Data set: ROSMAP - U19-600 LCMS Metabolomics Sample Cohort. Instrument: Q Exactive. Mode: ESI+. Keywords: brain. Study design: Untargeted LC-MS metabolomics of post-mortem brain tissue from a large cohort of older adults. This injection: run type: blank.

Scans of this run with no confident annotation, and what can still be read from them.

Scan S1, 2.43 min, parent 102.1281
strong (>30%): 102.1282 [precursor]
medium (5-30%): 74.0971 [C4H12N+ (C2H4 lost)] 60.0452 60.0816 [C3H10N+ (C3H6 lost)]
weak (<5%): 72.0815 [C4H10N+ (C2H6 lost)] 58.0659 [C3H8N+ (C3H8 lost)] 61.0850
Assignment: Tentative composition C6H16N+. Likely class: Organonitrogen compounds. Estimated probability 0.73.

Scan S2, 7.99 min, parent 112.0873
strong (>30%): 72.0815 [C4H10N+ (CN2 lost)] 83.0611 [C4H7N2+ (CH3N lost)]
medium (5-30%): 71.0612 [C3H7N2+ (C2H3N lost)] 54.0347 [C3H4N+ (C2H6N2 lost)] 79.1084 82.8799 97.0654 66.9979
Assignment: Ion C5H10N3+, likely [M+H]+ of C5H9N3; structure open. Estimated probability 0.75.
Possible structures for C5H9N3 [M+H]+ (probability): Histamine, NCCc1c[nH]cn1 0.07 | 2,6-dimethyl-1,4-dihydro-1,3,5-triazine, CC1=NCN=C(C)N1 0.07 | not listed 0.86

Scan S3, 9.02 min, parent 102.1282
strong (>30%): 102.1282 [precursor]
medium (5-30%): 60.0816 [C3H10N+ (C3H6 lost)] 60.0452 74.0972 [C4H12N+ (C2H4 lost)]
weak (<5%): 58.0660 [C3H8N+ (C3H8 lost)] 90.8928
Assignment: Tentative composition C6H16N+. Likely class: Organonitrogen compounds. Estimated probability 0.73.

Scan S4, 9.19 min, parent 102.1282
strong (>30%): 102.1282 [precursor]
medium (5-30%): 60.0452 60.0816 [C3H10N+ (C3H6 lost)] 74.0972 [C4H12N+ (C2H4 lost)]
weak (<5%): 58.0659 [C3H8N+ (C3H8 lost)] 62.9866 65.0510 52.9258
Assignment: Tentative composition C6H16N+. Likely class: Organonitrogen compounds. Estimated probability 0.73.

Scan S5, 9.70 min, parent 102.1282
strong (>30%): 102.1282 [precursor]
medium (5-30%): 74.0972 [C4H12N+ (C2H4 lost)] 60.0816 [C3H10N+ (C3H6 lost)] 60.0452
weak (<5%): 58.0660 [C3H8N+ (C3H8 lost)]
Assignment: Tentative composition C6H16N+. Likely class: Organonitrogen compounds. Estimated probability 0.73.
